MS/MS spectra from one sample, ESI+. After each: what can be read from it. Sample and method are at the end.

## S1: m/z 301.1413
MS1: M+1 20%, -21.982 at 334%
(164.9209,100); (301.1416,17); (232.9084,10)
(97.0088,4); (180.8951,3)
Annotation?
Composition C16H22NaO4+; not identified further. This ion alone may not settle the call. Some main peaks are unassigned, so the spectrum may be mixed. RT = 2.4 min CE 27.5.

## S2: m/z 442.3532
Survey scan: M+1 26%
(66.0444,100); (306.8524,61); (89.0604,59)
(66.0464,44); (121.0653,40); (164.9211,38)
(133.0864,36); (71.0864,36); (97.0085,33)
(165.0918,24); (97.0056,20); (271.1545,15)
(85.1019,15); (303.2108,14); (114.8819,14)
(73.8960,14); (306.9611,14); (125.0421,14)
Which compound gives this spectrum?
Tentative composition C25H48NO5+. Some main peaks are unassigned, so the spectrum may be mixed. RT = 2.4 min CE 27.5.

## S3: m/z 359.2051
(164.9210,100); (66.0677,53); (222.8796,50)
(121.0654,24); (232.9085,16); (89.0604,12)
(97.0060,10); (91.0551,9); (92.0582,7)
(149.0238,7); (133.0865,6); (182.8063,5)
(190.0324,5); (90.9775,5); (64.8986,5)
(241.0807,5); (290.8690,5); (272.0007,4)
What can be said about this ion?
Composition C21H28NO4+; not identified further. The selected precursor is its M+1 isotope peak. The spectrum may be mixed. RT = 2.4 min CE 27.5.

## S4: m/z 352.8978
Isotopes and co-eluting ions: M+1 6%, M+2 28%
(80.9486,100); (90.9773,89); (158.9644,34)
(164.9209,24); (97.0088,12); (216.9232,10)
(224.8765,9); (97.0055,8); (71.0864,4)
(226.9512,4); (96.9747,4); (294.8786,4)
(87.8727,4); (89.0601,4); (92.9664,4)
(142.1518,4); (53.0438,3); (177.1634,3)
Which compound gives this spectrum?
Reads as inorganic or metal-containing ion. (p = 0.80). RT = 2.4 min CE 27.5.

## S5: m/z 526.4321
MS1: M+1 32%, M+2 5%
(66.0319,100); (133.0862,94); (89.0604,93)
(97.0072,29); (177.1126,22); (80.9486,19)
(66.0303,15); (327.2031,12) (C14H31O8+); (239.1495,10) (C10H23O6+)
(149.1173,9) (C7H17O3+); (277.9376,9); (103.0396,8) (C4H7O3+)
(164.9215,8); (82.0319,8); (62.9142,8)
(133.1426,8); (91.9768,8); (87.0445,7) (C4H7O2+)
Which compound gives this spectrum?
Likely formula C27H56O8 ([M+NH4]+, ion C27H60NO8+). Likely class: Organooxygen compounds. (p = 0.79). RT = 2.4 min CE 27.5.
Candidates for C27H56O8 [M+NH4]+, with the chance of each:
  0.26 CCCCCCCCCCCCCOCCOCCOCCOCCOCCOCCOCCO
  0.74 not listed

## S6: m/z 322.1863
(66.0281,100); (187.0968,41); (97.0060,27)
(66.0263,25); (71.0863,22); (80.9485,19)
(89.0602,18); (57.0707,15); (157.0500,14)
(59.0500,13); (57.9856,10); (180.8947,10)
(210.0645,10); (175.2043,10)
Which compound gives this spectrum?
Tentative composition C14H28NO7+. This spectrum alone may not be enough to confirm it. Some main peaks are unassigned, so the spectrum may be mixed. The spectrum may be mixed. RT = 2.4 min CE 27.5.

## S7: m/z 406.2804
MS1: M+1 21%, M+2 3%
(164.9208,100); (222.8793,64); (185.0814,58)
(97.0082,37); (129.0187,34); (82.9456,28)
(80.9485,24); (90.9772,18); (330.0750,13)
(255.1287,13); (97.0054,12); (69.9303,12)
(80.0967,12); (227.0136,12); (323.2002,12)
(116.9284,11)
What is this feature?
Tentative composition C20H40NO7+. Some main peaks are unassigned, so the spectrum may be mixed. RT = 2.4 min CE 27.5.

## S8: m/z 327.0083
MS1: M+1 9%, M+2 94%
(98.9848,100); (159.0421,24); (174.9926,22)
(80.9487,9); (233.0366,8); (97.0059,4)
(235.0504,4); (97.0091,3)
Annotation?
Tentative composition C9H19Cl3O4P+. RT = 2.4 min CE 27.5.

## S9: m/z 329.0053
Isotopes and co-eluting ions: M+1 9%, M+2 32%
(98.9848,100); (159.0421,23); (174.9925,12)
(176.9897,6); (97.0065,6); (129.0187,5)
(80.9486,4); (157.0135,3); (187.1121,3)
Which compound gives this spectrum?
Tentative composition C9H19Cl3O4P+. The selected precursor is its M+2 isotope peak. RT = 2.4 min CE 27.5.

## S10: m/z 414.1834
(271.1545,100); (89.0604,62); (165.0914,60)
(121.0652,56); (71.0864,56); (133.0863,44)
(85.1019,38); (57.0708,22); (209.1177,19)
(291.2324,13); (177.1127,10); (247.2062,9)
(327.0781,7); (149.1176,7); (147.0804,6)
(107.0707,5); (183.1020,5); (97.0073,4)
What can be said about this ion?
Fragments with one fitting formula: 165.0914 C10H13O2+, 149.1176 C7H17O3+, 147.0804 C10H11O+, 133.0863 C6H13O3+, 121.0652 C8H9O+, 107.0707 C4H11O3+, 89.0604 C4H9O2+. The spectrum may be mixed. RT = 2.4 min CE 27.5.

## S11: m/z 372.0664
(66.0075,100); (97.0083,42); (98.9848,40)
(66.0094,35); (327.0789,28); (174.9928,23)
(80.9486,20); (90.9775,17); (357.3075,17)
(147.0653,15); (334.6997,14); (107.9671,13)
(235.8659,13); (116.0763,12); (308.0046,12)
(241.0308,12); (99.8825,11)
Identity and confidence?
Reads as inorganic or metal-containing ion. This scan alone may not settle the call. (p = 0.78) The spectrum may be mixed. RT = 2.4 min CE 27.5.

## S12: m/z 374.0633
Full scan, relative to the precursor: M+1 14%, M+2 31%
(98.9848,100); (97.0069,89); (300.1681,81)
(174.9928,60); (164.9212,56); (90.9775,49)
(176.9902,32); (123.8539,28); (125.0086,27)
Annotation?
Reads as inorganic or metal-containing ion. This scan alone may not settle the call. (p = 0.78). RT = 2.4 min CE 27.5.

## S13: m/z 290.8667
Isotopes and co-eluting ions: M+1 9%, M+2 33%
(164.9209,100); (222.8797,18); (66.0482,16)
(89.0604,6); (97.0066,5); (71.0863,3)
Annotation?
Reads as inorganic or metal-containing ion. (p = 0.80). RT = 2.5 min CE 27.5.

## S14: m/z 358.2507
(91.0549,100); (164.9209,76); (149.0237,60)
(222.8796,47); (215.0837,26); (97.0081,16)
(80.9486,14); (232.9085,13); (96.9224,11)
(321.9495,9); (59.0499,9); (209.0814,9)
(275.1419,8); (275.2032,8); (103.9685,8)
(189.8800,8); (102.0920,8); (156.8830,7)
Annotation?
Fragments with one fitting formula: 102.0920 C5H12NO+, 91.0549 C7H7+. The spectrum may be mixed. RT = 2.5 min CE 27.5.

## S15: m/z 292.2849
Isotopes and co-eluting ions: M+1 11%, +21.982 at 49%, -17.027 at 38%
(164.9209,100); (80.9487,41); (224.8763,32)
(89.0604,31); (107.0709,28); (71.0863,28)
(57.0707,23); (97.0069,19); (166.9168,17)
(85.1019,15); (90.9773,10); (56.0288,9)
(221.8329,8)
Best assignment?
Likely formula C16H34O3 ([M+NH4]+, ion C16H38NO3+). Some main peaks are unassigned, so the spectrum may be mixed. RT = 2.5 min CE 27.5.

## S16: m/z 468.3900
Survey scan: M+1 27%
(133.0863,100); (89.0604,94); (283.1757,44) (C12H27O7+)
(177.1125,30); (149.1176,15) (C7H17O3+); (107.0708,8) (C4H11O3+)
(195.1233,7) (C8H19O5+); (239.1497,6) (C10H23O6+); (57.0708,5) (C4H9+)
(85.1020,5) (C6H13+); (71.0864,5) (C5H11+); (90.9773,3)
(80.9485,3)
Annotation?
Likely formula C24H50O7 ([M+NH4]+, ion C24H54NO7+). Likely class: Organooxygen compounds. (p = 0.79). RT = 2.5 min CE 27.5.
Candidates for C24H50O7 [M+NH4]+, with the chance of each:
  0.20 Hexaethylene glycol monododecyl ether, CCCCCCCCCCCCOCCOCCOCCOCCOCCOCCO
  0.80 not listed

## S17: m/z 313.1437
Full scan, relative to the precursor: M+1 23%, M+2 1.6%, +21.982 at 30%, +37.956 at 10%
(91.0549,100) (C7H7+); (149.0237,32) (C8H5O3+); (209.0813,7) (C11H13O4+)
(159.0208,5); (215.0837,4); (59.0500,3)
What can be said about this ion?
[M+H]+ of C19H20O4; probably Benzyl butyl phthalate, CCCCOC(=O)c1ccccc1C(=O)OCc1ccccc1 or a near isomer. (p = 0.83). RT = 2.5 min CE 27.5.
Candidates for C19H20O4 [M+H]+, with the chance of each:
  0.83 Benzyl butyl phthalate, CCCCOC(=O)c1ccccc1C(=O)OCc1ccccc1
  0.17 not listed

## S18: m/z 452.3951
(89.0604,100); (163.1332,88) (C8H19O3+); (145.1227,74) (C8H17O2+)
(155.0705,65) (C8H11O3+); (133.0863,50); (65.9235,47)
(239.1494,43) (C10H23O6+); (217.1073,29); (317.1967,28)
(157.0863,20) (C8H13O3+); (255.1600,18); (107.0708,18) (C4H11O3+)
(97.0064,15); (57.0707,14) (C4H9+); (149.1177,14) (C7H17O3+)
(261.1335,13); (173.0812,11) (C8H13O4+); (80.9485,8)
Best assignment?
Likely formula C24H50O6 ([M+NH4]+, ion C24H54NO6+). (p = 0.77) The spectrum may be mixed. RT = 2.5 min CE 27.5.
Candidates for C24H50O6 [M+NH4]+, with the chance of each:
  0.19 CCCCCCCCCCCCCCOCCOCCOCCOCCOCCO
  0.09 CCCCCCCCCCOCCOCCOCCOCCOCCOCCCC
  0.72 not listed

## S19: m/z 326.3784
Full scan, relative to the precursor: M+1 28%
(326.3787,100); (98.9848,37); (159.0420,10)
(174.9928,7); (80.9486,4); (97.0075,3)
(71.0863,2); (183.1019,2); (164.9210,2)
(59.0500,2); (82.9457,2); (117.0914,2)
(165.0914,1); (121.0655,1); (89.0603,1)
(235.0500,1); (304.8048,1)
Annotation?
Tentative composition C22H48N+. This spectrum alone may not be enough to confirm it. RT = 2.5 min CE 27.5.

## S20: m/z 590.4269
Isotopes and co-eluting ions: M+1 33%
(66.0029,100); (133.0862,63); (89.0603,61)
(97.0070,37); (291.2329,28) (C19H31O2+); (165.0911,21) (C10H13O2+)
(247.2062,17) (C17H27O+); (71.0863,17) (C5H11+); (149.1177,12) (C7H17O3+)
(506.5119,12); (85.1019,11) (C6H13+); (533.7747,11)
(155.1739,10); (282.1222,10); (318.9261,10)
(359.4383,10); (158.0554,10); (525.8765,10)
What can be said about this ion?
Tentative composition C31H60NO9+. Likely class: Phenol ethers. (p = 0.85). RT = 2.5 min CE 27.5.

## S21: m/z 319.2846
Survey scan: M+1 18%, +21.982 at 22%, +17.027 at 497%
(89.0604,100); (151.0969,58) (C6H15O4+); (71.0863,30) (C5H11+)
(57.0707,27) (C4H9+); (97.0066,18); (133.0864,16)
(85.1019,15) (C6H13+); (149.1177,12) (C7H17O3+); (107.0709,9) (C4H11O3+)
(87.0812,8) (C5H11O+); (69.0707,7) (C5H9+); (80.9486,6)
(164.9208,5); (66.9596,5)
What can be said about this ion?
Likely formula C18H38O4 ([M+H]+, ion C18H39O4+). Likely class: Organooxygen compounds. (p = 0.97). RT = 2.5 min CE 27.5.
Candidates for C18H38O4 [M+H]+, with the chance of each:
  0.30 Triethylene Glycol Monododecyl Ether, CCCCCCCCCCCCOCCOCCOCCO
  0.70 not listed

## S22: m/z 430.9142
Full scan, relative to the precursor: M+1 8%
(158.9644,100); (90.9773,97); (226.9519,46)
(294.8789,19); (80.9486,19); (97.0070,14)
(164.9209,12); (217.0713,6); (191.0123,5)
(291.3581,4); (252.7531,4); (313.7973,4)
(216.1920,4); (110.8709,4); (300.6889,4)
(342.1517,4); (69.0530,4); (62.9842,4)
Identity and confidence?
Reads as salt cluster ion (C6H6O12Na7+). (p = 0.84). RT = 2.5 min CE 27.5.

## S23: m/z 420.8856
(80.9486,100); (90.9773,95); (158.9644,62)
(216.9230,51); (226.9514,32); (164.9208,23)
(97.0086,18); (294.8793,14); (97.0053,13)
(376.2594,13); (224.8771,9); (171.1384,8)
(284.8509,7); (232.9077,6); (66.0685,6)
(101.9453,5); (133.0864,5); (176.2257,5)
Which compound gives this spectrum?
Reads as inorganic or metal-containing ion. (p = 0.80). RT = 2.5 min CE 27.5.

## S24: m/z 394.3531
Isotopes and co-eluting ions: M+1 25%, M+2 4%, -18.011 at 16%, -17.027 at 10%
(195.1230,100) (C8H19O5+); (89.0604,70); (133.0863,66)
(80.9486,30); (97.0066,28); (227.2012,20)
(151.0971,16) (C6H15O4+); (107.0710,14) (C4H11O3+); (82.9455,10)
(149.1174,10) (C7H17O3+); (71.0863,9) (C5H11+); (208.8916,9)
(177.1131,9); (57.0707,8) (C4H9+); (164.9209,8)
(375.1927,8); (87.0447,7) (C4H7O2+); (251.0478,6)
What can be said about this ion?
Likely formula C21H44O5 ([M+NH4]+, ion C21H48NO5+). Likely class: Organooxygen compounds. (p = 0.89). RT = 2.5 min CE 27.5.
Candidates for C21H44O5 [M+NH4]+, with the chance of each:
  0.30 2-[2-[2-(2-tridecoxyethoxy)ethoxy]ethoxy]ethanol, CCCCCCCCCCCCCOCCOCCOCCOCCO
  0.05 2-[2-[2-[2-(11-methyldodecoxy)ethoxy]ethoxy]ethoxy]ethanol, CC(C)CCCCCCCCCCOCCOCCOCCOCCO
  0.65 not listed

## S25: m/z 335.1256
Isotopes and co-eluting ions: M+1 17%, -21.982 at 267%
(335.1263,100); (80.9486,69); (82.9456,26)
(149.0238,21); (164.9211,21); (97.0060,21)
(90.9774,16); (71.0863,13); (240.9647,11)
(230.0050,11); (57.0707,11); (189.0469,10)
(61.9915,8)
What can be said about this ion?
Composition C19H20NaO4+; not identified further. This ion alone may not settle the call. RT = 2.6 min CE 27.5.

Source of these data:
Mass spectrometer: Thermo Q Exactive Orbitrap
Study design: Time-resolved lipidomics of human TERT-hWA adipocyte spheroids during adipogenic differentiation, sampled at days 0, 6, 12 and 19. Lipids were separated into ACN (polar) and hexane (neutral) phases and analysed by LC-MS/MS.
Sample: run type: blank; method: ACN phase; reversed phase C18; positive mode
Data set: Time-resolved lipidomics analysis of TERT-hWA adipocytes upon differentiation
